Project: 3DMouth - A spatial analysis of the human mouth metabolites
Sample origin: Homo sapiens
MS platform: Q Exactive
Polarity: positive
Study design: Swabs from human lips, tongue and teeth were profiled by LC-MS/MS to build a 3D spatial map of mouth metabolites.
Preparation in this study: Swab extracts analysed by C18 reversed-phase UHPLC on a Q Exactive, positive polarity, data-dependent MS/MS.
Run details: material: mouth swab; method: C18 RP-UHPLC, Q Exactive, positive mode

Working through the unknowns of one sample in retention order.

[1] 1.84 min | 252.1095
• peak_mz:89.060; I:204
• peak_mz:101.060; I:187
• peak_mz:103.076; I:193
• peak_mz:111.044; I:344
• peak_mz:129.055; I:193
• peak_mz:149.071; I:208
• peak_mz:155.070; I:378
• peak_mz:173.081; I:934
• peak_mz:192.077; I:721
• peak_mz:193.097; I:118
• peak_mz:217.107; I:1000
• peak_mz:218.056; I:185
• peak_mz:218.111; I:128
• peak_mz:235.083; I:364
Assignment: Likely formula C10H13N5O3 ([M+H]+, ion C10H14N5O3+). (p = 0.96).
Assigned peaks: m/z 89.060 C4H9O2+; m/z 101.060 C5H9O2+; m/z 103.076 C5H11O2+; m/z 111.044 C6H7O2+; m/z 129.055 C6H9O3+; m/z 149.071 C8H9N2O+; m/z 192.077 C9H10N3O2+; m/z 235.083 C10H11N4O3+

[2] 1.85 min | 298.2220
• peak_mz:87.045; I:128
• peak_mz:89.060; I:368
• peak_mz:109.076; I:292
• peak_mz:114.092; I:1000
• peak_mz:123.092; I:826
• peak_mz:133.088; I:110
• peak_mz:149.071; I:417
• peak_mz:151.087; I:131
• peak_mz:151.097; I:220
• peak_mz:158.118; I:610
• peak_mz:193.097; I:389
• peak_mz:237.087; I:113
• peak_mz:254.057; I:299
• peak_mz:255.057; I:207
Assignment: Best ion formula, uncertain: C13H32NO6+. A better scan would help confirm this. Much of the strong signal is not assigned to this ion.

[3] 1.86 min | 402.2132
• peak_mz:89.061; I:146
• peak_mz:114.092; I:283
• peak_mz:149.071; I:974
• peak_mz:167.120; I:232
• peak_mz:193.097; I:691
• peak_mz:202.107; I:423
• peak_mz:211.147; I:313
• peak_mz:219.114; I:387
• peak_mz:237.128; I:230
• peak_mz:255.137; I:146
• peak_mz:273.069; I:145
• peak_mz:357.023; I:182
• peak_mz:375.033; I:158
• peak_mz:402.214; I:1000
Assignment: The ion is C19H32NO8+. A better scan would help confirm this. Much of the strong signal is not assigned to this ion.

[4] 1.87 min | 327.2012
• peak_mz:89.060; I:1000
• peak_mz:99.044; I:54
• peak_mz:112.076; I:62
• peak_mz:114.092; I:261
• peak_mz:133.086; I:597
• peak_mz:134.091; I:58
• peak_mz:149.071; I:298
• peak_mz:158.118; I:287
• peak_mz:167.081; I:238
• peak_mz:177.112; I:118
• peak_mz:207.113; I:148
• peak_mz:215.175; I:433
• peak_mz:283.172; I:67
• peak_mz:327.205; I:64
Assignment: [M+H]+ of C14H30O8; a weak lead is heptaethylene glycol, OCCOCCOCCOCCOCCOCCOCCO or something close to it. (p = 0.61).
Possible structures for C14H30O8 [M+H]+ (probability): heptaethylene glycol, OCCOCCOCCOCCOCCOCCOCCO 0.41; not listed 0.59
Assigned peaks: m/z 89.060 C4H9O2+; m/z 99.044 C5H7O2+; m/z 133.086 C6H13O3+; m/z 177.112 C8H17O4+; m/z 327.205 C14H31O8+ (precursor)

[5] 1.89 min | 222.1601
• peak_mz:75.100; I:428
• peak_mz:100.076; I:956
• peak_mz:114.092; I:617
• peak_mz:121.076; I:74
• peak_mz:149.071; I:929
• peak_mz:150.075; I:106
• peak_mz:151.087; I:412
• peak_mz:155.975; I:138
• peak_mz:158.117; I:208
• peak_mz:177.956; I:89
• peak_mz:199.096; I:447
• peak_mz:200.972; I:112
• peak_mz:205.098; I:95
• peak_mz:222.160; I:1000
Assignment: Likely formula C12H19N3O ([M+H]+, ion C12H20N3O+). Likely class: Benzene and substituted derivatives. (p = 0.87).
Possible structures for C12H19N3O [M+H]+ (probability): 3-(5-amino-2-methylphenyl)-1,1-diethylurea, CCN(CC)C(=O)Nc1cc(N)ccc1C 0.05; 3-(3-amino-4-methylphenyl)-1,1-diethylurea, CCN(CC)C(=O)Nc1ccc(C)c(N)c1 0.05; 3-(3-amino-2-methylphenyl)-1,1-diethylurea, CCN(CC)C(=O)Nc1cccc(N)c1C 0.04; not listed 0.86
Assigned peaks: m/z 100.076 C5H10NO+; m/z 114.092 C6H12NO+; m/z 121.076 C7H9N2+; m/z 149.071 C8H9N2O+; m/z 151.087 C8H11N2O+; m/z 222.160 C12H20N3O+ (precursor)

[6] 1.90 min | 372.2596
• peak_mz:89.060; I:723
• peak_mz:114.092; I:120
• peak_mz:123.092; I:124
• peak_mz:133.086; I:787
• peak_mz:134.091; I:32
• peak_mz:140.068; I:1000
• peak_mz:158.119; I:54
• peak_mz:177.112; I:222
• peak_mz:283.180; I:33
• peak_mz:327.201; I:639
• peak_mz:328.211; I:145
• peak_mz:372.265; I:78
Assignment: Likely formula C16H34O8 ([M+NH4]+, ion C16H38NO8+). Likely class: Organooxygen compounds. A better scan would help confirm this. (p = 0.88).
Possible structures for C16H34O8 [M+NH4]+ (probability): CCOCCOCCOCCOCCOCCOCCOCCO 0.16; not listed 0.84
Assigned peaks: m/z 89.060 C4H9O2+; m/z 133.086 C6H13O3+; m/z 158.119 C8H16NO2+; m/z 177.112 C8H17O4+; m/z 327.201 C14H31O8+

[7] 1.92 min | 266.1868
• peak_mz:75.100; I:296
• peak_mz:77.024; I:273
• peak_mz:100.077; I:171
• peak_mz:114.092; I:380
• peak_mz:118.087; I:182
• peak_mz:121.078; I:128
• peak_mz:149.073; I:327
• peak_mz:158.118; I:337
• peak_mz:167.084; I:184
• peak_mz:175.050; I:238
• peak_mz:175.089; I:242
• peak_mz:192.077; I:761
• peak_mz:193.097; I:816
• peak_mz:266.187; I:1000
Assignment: The ion is C14H24N3O2+. A better scan would help confirm this. (p = 0.96).
Assigned peaks: m/z 100.077 C5H10NO+; m/z 114.092 C6H12NO+; m/z 118.087 C5H12NO2+; m/z 121.078 C7H9N2+; m/z 149.073 C8H9N2O+; m/z 158.118 C8H16NO2+; m/z 193.097 C10H13N2O2+; m/z 266.187 C14H24N3O2+ (precursor)

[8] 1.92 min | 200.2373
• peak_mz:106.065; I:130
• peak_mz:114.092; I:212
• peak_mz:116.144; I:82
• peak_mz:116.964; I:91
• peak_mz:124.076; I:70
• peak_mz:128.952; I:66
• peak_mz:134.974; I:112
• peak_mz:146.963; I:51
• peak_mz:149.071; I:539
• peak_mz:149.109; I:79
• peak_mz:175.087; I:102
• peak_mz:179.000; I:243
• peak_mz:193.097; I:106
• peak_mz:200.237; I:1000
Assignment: Best ion formula, uncertain: C13H30N+. Much of the strong signal is not assigned to this ion.

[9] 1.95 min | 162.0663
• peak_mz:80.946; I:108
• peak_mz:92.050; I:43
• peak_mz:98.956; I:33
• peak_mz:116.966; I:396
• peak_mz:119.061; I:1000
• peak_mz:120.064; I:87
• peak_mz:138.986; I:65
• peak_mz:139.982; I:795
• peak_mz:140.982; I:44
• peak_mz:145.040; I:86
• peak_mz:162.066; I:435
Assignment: Likely formula C8H7N3O ([M+H]+, ion C8H8N3O+).

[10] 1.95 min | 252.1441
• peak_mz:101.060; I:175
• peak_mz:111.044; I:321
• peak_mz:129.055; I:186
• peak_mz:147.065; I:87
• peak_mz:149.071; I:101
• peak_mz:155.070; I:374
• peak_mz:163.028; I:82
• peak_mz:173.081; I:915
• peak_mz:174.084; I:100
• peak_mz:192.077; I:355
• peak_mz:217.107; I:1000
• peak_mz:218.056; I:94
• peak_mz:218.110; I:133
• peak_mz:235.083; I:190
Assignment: [M+NH4]+ of C10H18O6; a weak lead is 6-[2-(2-hydroxyethoxy)ethoxy]-6-oxohexanoic acid, O=C(O)CCCCC(=O)OCCOCCO or something close to it. (p = 0.52).
Possible structures for C10H18O6 [M+NH4]+ (probability): 6-[2-(2-hydroxyethoxy)ethoxy]-6-oxohexanoic acid, O=C(O)CCCCC(=O)OCCOCCO 0.41; bis(2-hydroxyethyl) hexanedioate, O=C(CCCCC(=O)OCCO)OCCO 0.22; bis(2-hydroxyethyl) 3-methylpentanedioate, CC(CC(=O)OCCO)CC(=O)OCCO 0.04; not listed 0.33
Assigned peaks: m/z 101.060 C5H9O2+; m/z 111.044 C6H7O2+; m/z 129.055 C6H9O3+; m/z 147.065 C6H11O4+; m/z 217.107 C10H17O5+

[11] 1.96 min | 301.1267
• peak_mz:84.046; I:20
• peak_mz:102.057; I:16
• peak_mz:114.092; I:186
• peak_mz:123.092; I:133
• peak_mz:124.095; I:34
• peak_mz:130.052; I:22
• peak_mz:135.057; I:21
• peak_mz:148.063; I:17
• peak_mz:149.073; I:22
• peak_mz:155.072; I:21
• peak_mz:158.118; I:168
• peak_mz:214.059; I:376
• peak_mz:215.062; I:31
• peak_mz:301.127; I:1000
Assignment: Best ion formula, uncertain: C13H18N4NaO3+. This ion alone may not settle the call. (p = 0.74).
Assigned peaks: m/z 84.046 C4H6NO+; m/z 102.057 C4H8NO2+; m/z 114.092 C6H12NO+; m/z 123.092 C7H11N2+; m/z 130.052 C5H8NO3+; m/z 135.057 C7H7N2O+; m/z 158.118 C8H16NO2+; m/z 214.059 C9H9N3NaO2+; m/z 301.127 C13H18N4NaO3+ (precursor)

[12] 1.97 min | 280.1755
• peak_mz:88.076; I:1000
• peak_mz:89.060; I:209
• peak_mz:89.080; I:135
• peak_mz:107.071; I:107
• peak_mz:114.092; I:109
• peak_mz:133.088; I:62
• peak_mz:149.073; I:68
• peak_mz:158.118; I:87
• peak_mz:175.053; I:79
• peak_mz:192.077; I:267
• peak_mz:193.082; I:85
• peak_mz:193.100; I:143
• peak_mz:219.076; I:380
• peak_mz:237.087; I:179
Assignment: Best ion formula, uncertain: C12H26NO6+. A better scan would help confirm this. (p = 0.72).
Assigned peaks: m/z 89.060 C4H9O2+; m/z 107.071 C4H11O3+; m/z 133.088 C6H13O3+; m/z 158.118 C8H16NO2+

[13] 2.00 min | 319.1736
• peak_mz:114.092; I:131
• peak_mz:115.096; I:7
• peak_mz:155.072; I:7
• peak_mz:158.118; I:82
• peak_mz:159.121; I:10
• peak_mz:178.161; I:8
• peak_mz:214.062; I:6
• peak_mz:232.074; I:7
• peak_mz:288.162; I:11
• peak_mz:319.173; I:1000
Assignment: The ion is C13H28NaO7+. This ion alone may not settle the call.

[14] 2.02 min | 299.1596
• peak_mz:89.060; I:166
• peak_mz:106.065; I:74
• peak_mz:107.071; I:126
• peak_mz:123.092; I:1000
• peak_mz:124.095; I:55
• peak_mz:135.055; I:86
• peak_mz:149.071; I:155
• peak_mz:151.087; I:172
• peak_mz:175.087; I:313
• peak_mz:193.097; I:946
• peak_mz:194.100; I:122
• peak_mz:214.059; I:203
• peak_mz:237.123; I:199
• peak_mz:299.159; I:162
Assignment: Best ion formula, uncertain: C14H23N2O5+. (p = 0.81).
Assigned peaks: m/z 89.060 C4H9O2+; m/z 106.065 C7H8N+; m/z 107.071 C4H11O3+; m/z 123.092 C7H11N2+; m/z 135.055 C7H7N2O+; m/z 149.071 C8H9N2O+; m/z 151.087 C8H11N2O+; m/z 193.097 C10H13N2O2+; m/z 237.123 C12H17N2O3+; m/z 299.159 C14H23N2O5+ (precursor)

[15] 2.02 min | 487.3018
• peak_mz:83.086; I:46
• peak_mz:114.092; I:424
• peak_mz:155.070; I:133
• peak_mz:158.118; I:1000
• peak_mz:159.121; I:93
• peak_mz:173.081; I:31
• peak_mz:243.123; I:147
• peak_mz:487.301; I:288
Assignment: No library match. Ranked ion formulas (unconfirmed): C24H43N2O8+ (86% of fragment height).

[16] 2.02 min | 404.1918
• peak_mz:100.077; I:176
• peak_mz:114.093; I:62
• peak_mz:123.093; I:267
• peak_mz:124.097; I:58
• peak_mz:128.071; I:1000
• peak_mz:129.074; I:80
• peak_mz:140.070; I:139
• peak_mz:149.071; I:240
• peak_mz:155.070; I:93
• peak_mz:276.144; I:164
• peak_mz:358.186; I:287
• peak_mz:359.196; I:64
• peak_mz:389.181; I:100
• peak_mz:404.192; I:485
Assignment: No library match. No formula scored well. Mass differences fit CH2O2 to 358.186. Fragments with one fitting formula: 123.093 C7H11N2+, 114.093 C6H12NO+, 100.077 C5H10NO+.

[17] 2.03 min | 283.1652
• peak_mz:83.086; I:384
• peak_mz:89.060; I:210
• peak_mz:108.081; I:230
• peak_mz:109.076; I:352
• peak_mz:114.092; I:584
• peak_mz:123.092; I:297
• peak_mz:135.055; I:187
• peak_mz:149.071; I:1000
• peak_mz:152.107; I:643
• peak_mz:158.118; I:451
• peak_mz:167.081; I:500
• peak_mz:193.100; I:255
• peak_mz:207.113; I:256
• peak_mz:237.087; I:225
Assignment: Best ion formula, uncertain: C14H23N2O4+. (p = 0.63).
Assigned peaks: m/z 83.086 C6H11+; m/z 108.081 C7H10N+; m/z 109.076 C6H9N2+; m/z 114.092 C6H12NO+; m/z 123.092 C7H11N2+; m/z 135.055 C7H7N2O+; m/z 149.071 C8H9N2O+; m/z 152.107 C9H14NO+; m/z 158.118 C8H16NO2+; m/z 167.081 C8H11N2O2+; m/z 207.113 C11H15N2O2+

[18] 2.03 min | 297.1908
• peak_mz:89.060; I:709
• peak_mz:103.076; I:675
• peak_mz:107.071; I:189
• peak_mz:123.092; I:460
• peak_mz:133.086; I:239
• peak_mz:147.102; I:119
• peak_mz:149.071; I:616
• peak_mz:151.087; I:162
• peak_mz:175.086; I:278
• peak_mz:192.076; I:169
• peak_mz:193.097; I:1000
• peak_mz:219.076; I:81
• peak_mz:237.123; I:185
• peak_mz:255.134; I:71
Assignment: The ion is C13H29O7+. Much of the strong signal is not assigned to this ion.

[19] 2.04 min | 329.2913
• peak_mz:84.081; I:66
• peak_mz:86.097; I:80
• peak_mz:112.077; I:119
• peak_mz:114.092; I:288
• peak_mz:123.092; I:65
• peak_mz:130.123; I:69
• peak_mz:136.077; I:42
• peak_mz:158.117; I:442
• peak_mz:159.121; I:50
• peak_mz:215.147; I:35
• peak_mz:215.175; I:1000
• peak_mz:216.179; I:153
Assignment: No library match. Ranked ion formulas (unconfirmed): C17H37N4O2+ (80% of fragment height). Fragments with one fitting formula: 112.077 C6H10NO+, 86.097 C5H12N+, 84.081 C5H10N+.

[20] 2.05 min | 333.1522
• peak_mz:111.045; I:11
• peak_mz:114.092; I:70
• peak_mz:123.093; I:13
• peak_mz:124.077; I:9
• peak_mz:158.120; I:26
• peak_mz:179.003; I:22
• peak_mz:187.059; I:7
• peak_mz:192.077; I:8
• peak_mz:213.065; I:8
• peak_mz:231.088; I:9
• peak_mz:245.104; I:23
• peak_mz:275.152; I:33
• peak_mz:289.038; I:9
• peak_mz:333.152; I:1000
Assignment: Best ion formula, uncertain: C13H26NaO8+.

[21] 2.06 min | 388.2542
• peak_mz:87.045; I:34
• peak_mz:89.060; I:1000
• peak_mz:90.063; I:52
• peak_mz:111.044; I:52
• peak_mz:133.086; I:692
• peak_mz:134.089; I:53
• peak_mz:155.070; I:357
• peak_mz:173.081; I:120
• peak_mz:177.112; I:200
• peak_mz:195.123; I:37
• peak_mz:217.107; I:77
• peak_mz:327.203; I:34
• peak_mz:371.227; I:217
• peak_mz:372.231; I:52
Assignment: Tentatively Octaethylene glycol, OCCOCCOCCOCCOCCOCCOCCOCCO (C16H34O9, [M+NH4]+). (p = 0.54).
Possible structures for C16H34O9 [M+NH4]+ (probability): Octaethylene glycol, OCCOCCOCCOCCOCCOCCOCCOCCO 0.54; not listed 0.46
Assigned peaks: m/z 89.060 C4H9O2+; m/z 111.044 C6H7O2+; m/z 133.086 C6H13O3+; m/z 177.112 C8H17O4+; m/z 371.227 C16H35O9+

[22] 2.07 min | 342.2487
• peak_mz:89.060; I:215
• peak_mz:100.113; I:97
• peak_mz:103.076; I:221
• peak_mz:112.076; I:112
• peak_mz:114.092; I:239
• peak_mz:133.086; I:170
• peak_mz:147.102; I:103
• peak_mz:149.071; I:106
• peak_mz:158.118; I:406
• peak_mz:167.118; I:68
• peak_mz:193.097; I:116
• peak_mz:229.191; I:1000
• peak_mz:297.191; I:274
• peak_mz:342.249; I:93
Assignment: Best ion formula, uncertain: C15H36NO7+. A better scan would help confirm this. (p = 0.80).
Assigned peaks: m/z 89.060 C4H9O2+; m/z 103.076 C5H11O2+; m/z 133.086 C6H13O3+; m/z 147.102 C7H15O3+; m/z 158.118 C8H16NO2+; m/z 297.191 C13H29O7+; m/z 342.249 C15H36NO7+ (precursor)

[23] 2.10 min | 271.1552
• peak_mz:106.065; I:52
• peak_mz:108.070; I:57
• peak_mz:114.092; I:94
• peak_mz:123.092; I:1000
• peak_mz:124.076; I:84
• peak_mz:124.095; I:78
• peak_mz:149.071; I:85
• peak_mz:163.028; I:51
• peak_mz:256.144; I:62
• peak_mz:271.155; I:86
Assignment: Best ion formula, uncertain: C15H19N4O+. (p = 0.54).
Possible structures for C15H18N4O [M+H]+ (probability): 1,3-bis(5-amino-2-methylphenyl)urea, Cc1ccc(N)cc1NC(=O)Nc1cc(N)ccc1C 0.23; 1,3-bis(3-amino-4-methylphenyl)urea, Cc1ccc(NC(=O)Nc2ccc(C)c(N)c2)cc1N 0.07; not listed 0.70
Assigned peaks: m/z 106.065 C7H8N+; m/z 114.092 C6H12NO+; m/z 123.092 C7H11N2+; m/z 124.076 C7H10NO+; m/z 149.071 C8H9N2O+; m/z 271.155 C15H19N4O+ (precursor)

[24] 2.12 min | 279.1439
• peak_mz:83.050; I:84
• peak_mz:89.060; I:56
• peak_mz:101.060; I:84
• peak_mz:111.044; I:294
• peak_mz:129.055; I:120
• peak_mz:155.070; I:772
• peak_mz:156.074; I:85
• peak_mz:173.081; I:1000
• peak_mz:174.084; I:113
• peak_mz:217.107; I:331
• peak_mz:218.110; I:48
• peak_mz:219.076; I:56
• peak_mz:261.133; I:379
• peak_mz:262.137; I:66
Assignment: [M+H]+ of C12H22O7; a weak lead is O=C(CCCCC(=O)OCCOCCO)OCCO or something close to it. (p = 0.52).
Possible structures for C12H22O7 [M+H]+ (probability): O=C(CCCCC(=O)OCCOCCO)OCCO 0.27; 6-[2-[2-(2-hydroxyethoxy)ethoxy]ethoxy]-6-oxohexanoic acid, O=C(O)CCCCC(=O)OCCOCCOCCO 0.03; not listed 0.70
Assigned peaks: m/z 83.050 C5H7O+; m/z 89.060 C4H9O2+; m/z 101.060 C5H9O2+; m/z 111.044 C6H7O2+; m/z 129.055 C6H9O3+; m/z 217.107 C10H17O5+; m/z 261.133 C12H21O6+

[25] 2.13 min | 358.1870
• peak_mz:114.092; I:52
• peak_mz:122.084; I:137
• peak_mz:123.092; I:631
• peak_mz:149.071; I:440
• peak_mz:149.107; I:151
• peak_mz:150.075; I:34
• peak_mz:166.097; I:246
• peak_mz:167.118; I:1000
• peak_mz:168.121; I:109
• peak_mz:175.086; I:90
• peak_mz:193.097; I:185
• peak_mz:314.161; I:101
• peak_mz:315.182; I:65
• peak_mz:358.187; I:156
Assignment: Likely formula C18H23N5O3 ([M+H]+, ion C18H24N5O3+). (p = 0.87).
Assigned peaks: m/z 114.092 C6H12NO+; m/z 123.092 C7H11N2+; m/z 149.071 C8H9N2O+; m/z 149.107 C9H13N2+; m/z 166.097 C8H12N3O+; m/z 167.118 C9H15N2O+; m/z 175.086 C10H11N2O+; m/z 193.097 C10H13N2O2+; m/z 314.161 C16H20N5O2+; m/z 315.182 C17H23N4O2+; m/z 358.187 C18H24N5O3+ (precursor)

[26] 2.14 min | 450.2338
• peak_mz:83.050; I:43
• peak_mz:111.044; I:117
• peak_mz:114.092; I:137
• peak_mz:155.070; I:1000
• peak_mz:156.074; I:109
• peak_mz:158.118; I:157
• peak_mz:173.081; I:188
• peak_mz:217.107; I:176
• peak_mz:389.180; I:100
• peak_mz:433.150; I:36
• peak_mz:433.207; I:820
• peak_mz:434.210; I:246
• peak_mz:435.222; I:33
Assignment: [M+NH4]+ of C20H32O10, probably 1,4,7,14,17,20-hexaoxacyclohexacosane-8,13,21,26-tetrone, O=C1CCCCC(=O)OCCOCCOC(=O)CCCCC(=O)OCCOCCO1. Likely class: Carboxylic acids and derivatives. (p = 0.73).
Possible structures for C20H32O10 [M+NH4]+ (probability): 1,4,7,14,17,20-hexaoxacyclohexacosane-8,13,21,26-tetrone, O=C1CCCCC(=O)OCCOCCOC(=O)CCCCC(=O)OCCOCCO1 0.73; not listed 0.27
Assigned peaks: m/z 83.050 C5H7O+; m/z 111.044 C6H7O2+; m/z 158.118 C8H16NO2+; m/z 217.107 C10H17O5+; m/z 389.180 C18H29O9+; m/z 433.207 C20H33O10+

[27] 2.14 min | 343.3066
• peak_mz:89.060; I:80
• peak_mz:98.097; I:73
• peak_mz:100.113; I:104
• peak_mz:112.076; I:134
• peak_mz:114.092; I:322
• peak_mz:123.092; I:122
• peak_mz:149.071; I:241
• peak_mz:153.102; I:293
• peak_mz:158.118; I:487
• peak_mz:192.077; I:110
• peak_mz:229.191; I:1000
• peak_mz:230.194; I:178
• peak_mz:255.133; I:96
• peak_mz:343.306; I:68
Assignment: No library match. No formula scored well. Fragments with one fitting formula: 100.113 C6H14N+, 98.097 C6H12N+, 89.060 C4H9O2+.

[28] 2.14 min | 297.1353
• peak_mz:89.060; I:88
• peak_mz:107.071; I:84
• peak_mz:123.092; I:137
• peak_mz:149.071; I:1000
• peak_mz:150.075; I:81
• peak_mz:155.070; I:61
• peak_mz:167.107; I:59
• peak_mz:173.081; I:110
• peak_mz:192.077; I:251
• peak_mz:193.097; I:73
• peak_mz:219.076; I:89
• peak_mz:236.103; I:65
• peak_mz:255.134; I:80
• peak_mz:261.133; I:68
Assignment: The ion at 149.071 would be the monomer if this is a proton-bound dimer. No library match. No formula scored well. Fragments with one fitting formula: 107.071 C4H11O3+, 89.060 C4H9O2+.

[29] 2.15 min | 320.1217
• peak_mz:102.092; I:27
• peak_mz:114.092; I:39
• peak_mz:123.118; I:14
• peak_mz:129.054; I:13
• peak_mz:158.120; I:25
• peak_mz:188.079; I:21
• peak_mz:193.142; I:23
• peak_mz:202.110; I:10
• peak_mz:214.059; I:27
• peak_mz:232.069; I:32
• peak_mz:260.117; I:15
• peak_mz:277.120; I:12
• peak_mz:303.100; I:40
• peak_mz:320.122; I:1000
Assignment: Likely formula C13H19N3O5 ([M+Na]+, ion C13H19N3NaO5+). (p = 0.79).
Assigned peaks: m/z 102.092 C5H12NO+; m/z 114.092 C6H12NO+; m/z 123.118 C9H15+; m/z 188.079 C8H11N3NaO+; m/z 214.059 C9H9N3NaO2+; m/z 232.069 C9H11N3NaO3+; m/z 320.122 C13H19N3NaO5+ (precursor)
